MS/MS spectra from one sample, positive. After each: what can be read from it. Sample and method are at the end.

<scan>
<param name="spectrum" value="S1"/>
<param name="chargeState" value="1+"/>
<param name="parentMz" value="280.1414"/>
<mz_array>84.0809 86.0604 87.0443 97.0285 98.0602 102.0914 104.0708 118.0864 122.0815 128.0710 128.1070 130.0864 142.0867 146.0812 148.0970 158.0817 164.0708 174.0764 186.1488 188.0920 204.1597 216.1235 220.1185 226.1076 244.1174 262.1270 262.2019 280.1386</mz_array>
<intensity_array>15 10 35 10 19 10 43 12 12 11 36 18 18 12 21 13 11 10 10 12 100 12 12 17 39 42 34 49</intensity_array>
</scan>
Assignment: Small ions: 158.0817 C7H12NO3+, 148.0970 C6H14NO3+, 146.0812 C6H12NO3+, 142.0867 C7H12NO2+, 130.0864 C6H12NO2+, 128.1070 C7H14NO+, 128.0710 C6H10NO2+, 122.0815 C4H12NO3+, 118.0864 C5H12NO2+, 104.0708 C4H10NO2+, 102.0914 C5H12NO+, 98.0602 C5H8NO+, 87.0443 C4H7O2+, 86.0604 C4H8NO+, 84.0809 C5H10N+. Retention time: 0.4 min.

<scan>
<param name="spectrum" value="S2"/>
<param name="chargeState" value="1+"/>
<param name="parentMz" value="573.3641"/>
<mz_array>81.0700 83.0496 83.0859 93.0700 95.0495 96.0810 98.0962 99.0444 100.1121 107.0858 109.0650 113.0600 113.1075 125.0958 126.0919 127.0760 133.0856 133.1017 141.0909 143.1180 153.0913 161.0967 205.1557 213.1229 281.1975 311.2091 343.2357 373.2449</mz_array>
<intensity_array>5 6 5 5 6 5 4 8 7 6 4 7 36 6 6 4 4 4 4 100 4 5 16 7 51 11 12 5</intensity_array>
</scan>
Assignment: Small ions: 143.1180 C7H15N2O+, 126.0919 C7H12NO+, 113.1075 C6H13N2+, 113.0600 C6H9O2+, 107.0858 C8H11+, 100.1121 C6H14N+, 99.0444 C5H7O2+, 96.0810 C6H10N+, 95.0495 C6H7O+, 83.0496 C5H7O+. Retention time: 3.9 min.

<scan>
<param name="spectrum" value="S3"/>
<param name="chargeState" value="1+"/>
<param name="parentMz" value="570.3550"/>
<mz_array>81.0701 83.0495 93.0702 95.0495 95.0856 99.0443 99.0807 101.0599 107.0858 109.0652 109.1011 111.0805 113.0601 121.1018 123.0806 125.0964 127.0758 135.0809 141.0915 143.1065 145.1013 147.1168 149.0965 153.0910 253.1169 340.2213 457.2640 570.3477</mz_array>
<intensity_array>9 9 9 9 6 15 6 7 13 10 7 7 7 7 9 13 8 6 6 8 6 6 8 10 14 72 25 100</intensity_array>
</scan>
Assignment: Small ions: 149.0965 C10H13O+, 147.1168 C11H15+, 145.1013 C11H13+, 141.0915 C8H13O2+, 135.0809 C9H11O+, 127.0758 C7H11O2+, 123.0806 C8H11O+, 113.0601 C6H9O2+, 111.0805 C7H11O+, 109.1011 C8H13+, 109.0652 C7H9O+, 107.0858 C8H11+, 101.0599 C5H9O2+, 99.0807 C6H11O+, 99.0443 C5H7O2+, 95.0856 C7H11+, 95.0495 C6H7O+, 93.0702 C7H9+, 83.0495 C5H7O+, 81.0701 C6H9+. Retention time: 4.5 min.

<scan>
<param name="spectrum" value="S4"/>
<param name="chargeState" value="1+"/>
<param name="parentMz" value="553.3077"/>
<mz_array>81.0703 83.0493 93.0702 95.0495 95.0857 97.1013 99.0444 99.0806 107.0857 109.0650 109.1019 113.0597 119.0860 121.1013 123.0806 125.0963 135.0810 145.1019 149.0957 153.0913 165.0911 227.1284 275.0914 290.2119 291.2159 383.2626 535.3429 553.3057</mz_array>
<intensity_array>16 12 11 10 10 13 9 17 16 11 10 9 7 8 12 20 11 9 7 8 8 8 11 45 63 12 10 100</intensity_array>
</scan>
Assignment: Small ions: 145.1019 C11H13+, 135.0810 C9H11O+, 123.0806 C8H11O+, 119.0860 C9H11+, 113.0597 C6H9O2+, 109.1019 C8H13+, 109.0650 C7H9O+, 107.0857 C8H11+, 99.0806 C6H11O+, 99.0444 C5H7O2+, 97.1013 C7H13+, 95.0857 C7H11+, 95.0495 C6H7O+, 93.0702 C7H9+, 83.0493 C5H7O+, 81.0703 C6H9+. Retention time: 4.5 min.

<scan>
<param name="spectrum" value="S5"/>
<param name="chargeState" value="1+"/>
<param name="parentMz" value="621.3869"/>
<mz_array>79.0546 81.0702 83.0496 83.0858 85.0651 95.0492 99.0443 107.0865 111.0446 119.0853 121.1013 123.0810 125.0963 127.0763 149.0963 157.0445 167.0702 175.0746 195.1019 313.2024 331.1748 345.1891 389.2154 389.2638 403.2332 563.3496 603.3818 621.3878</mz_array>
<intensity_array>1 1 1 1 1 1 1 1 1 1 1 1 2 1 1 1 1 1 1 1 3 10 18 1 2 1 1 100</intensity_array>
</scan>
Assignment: Small ions: 149.0963 C10H13O+, 119.0853 C9H11+, 99.0443 C5H7O2+, 83.0496 C5H7O+. Ranked ion formulas (unconfirmed): C32H53N4O8+, score 0.15. Retention time: 4.6 min.

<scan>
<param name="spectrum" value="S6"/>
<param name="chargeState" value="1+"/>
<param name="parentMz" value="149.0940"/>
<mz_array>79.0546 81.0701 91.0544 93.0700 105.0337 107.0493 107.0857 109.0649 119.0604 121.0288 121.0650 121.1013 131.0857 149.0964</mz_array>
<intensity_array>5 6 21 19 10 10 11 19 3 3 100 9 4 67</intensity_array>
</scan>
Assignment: Small ions: 107.0857 C8H11+, 93.0700 C7H9+, 91.0544 C7H7+, 81.0701 C6H9+. Often a marker: 91.0544 (benzyl or tropylium); isomers are possible. Retention time: 5.3 min.

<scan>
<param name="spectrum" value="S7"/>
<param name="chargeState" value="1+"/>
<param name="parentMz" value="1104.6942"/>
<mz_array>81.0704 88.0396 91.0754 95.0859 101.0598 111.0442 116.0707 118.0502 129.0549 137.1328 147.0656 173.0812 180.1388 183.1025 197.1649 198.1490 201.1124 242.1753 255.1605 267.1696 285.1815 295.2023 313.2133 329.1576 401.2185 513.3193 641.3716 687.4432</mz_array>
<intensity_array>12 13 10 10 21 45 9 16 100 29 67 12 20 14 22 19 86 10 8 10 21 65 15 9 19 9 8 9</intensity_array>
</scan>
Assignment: Small ions: 173.0812 C8H13O4+, 147.0656 C6H11O4+, 137.1328 C10H17+, 129.0549 C6H9O3+, 118.0502 C4H8NO3+, 116.0707 C5H10NO2+, 111.0442 C6H7O2+, 101.0598 C5H9O2+, 95.0859 C7H11+, 91.0754 C4H11O2+, 88.0396 C3H6NO2+, 81.0704 C6H9+. Retention time: 5.9 min.

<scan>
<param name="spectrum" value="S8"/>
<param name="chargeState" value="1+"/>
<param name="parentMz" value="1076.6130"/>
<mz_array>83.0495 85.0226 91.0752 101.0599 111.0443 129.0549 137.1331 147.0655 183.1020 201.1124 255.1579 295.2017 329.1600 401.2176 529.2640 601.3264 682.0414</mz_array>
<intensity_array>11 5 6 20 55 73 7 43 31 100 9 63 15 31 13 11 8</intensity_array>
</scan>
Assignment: Small ions: 147.0655 C6H11O4+, 137.1331 C10H17+, 129.0549 C6H9O3+, 111.0443 C6H7O2+, 101.0599 C5H9O2+, 91.0752 C4H11O2+, 83.0495 C5H7O+. Retention time: 6.0 min.

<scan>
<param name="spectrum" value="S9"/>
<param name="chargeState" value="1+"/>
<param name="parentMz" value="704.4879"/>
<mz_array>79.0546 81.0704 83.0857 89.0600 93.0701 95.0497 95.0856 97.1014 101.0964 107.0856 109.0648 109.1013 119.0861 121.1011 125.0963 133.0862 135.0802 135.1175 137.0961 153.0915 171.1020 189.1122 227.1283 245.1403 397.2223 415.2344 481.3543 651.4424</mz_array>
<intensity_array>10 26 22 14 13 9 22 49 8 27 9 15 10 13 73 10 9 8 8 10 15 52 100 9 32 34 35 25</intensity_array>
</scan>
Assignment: Ranked ion formulas (unconfirmed): C37H71NO9P+, score 0.76. Top candidate: [M+H]+ of C37H70NO9P. If C37H71NO9P+: assigned ions: 481.3543 C28H49O6+, 227.1283 C12H19O4+, 189.1122 C9H17O4+, 171.1020 C9H15O3+, 153.0915 C9H13O2+, 137.0961 C9H13O+, 135.1175 C10H15+, 135.0802 C9H11O+, 119.0861 C9H11+, 109.1013 C8H13+, 109.0648 C7H9O+, 107.0856 C8H11+, 101.0964 C6H13O+, 97.1014 C7H13+, 95.0856 C7H11+, 95.0497 C6H7O+, 93.0701 C7H9+, 83.0857 C6H11+, 81.0704 C6H9+, 79.0546 C6H7+. Retention time: 6.8 min.

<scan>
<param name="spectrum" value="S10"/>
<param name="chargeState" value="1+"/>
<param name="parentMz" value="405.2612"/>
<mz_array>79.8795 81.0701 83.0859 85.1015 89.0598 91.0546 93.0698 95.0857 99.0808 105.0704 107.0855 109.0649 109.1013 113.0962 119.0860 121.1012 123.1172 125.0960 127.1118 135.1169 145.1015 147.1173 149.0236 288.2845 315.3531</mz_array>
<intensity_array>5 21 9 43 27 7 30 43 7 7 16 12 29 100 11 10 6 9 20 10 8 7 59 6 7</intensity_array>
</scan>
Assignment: Best ion formula, uncertain: C22H38NaO5+. Another ion of the same compound would help confirm this. Confidence 0.82. Retention time: 7.2 min.
Assigned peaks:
149.0236 C8H5O3+
147.1173 C11H15+
145.1015 C11H13+
135.1169 C10H15+
127.1118 C8H15O+
123.1172 C9H15+
119.0860 C9H11+
113.0962 C7H13O+
109.1013 C8H13+
109.0649 C7H9O+
107.0855 C8H11+
105.0704 C8H9+
99.0808 C6H11O+
95.0857 C7H11+
93.0698 C7H9+
91.0546 C7H7+
85.1015 C6H13+
83.0859 C6H11+
81.0701 C6H9+

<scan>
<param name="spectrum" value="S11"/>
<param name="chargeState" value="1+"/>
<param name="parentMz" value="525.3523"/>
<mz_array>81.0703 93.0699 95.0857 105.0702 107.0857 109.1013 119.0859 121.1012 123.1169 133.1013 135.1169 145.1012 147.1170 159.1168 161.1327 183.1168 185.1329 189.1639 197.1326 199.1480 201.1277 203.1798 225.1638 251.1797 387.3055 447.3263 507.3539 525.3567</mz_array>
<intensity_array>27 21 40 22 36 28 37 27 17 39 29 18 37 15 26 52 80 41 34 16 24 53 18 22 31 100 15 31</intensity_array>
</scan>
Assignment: Small ions: 161.1327 C12H17+, 159.1168 C12H15+, 147.1170 C11H15+, 145.1012 C11H13+, 135.1169 C10H15+, 133.1013 C10H13+, 123.1169 C9H15+, 119.0859 C9H11+, 109.1013 C8H13+, 107.0857 C8H11+, 105.0702 C8H9+, 95.0857 C7H11+, 93.0699 C7H9+, 81.0703 C6H9+. Ranked ion formulas (unconfirmed): C32H49N2O2S+, score 0.10. Retention time: 7.4 min.

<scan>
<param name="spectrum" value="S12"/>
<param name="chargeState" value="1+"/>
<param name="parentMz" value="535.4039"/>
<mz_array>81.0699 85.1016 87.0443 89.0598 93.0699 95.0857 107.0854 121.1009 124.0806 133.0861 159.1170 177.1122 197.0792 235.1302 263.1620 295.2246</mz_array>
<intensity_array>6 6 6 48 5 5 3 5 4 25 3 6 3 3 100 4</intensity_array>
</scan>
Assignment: Small ions: 133.0861 C6H13O3+, 89.0598 C4H9O2+, 87.0443 C4H7O2+, 85.1016 C6H13+, 81.0699 C6H9+. Often a marker: 133.0861 (polyethylene glycol unit), 89.0598 (polyethylene glycol unit); isomers are possible. Retention time: 7.6 min.

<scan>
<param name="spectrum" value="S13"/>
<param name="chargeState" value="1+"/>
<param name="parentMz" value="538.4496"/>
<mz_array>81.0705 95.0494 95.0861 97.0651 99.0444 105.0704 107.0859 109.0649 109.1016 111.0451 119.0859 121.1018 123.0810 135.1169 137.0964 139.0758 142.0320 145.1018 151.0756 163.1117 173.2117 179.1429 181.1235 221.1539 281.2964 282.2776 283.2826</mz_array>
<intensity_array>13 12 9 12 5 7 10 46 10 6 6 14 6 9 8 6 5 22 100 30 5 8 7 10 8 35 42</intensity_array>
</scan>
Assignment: Small ions: 163.1117 C11H15O+, 145.1018 C11H13+, 139.0758 C8H11O2+, 137.0964 C9H13O+, 135.1169 C10H15+, 123.0810 C8H11O+, 119.0859 C9H11+, 109.1016 C8H13+, 109.0649 C7H9O+, 107.0859 C8H11+, 105.0704 C8H9+, 97.0651 C6H9O+, 95.0861 C7H11+, 95.0494 C6H7O+, 81.0705 C6H9+. Retention time: 8.4 min.

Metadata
Species named by the depositors: Homo sapiens
MS platform: Q Exactive
Extract: ethanol
Material: surface swab
Setting: house
Data set: Homechem LCMS data
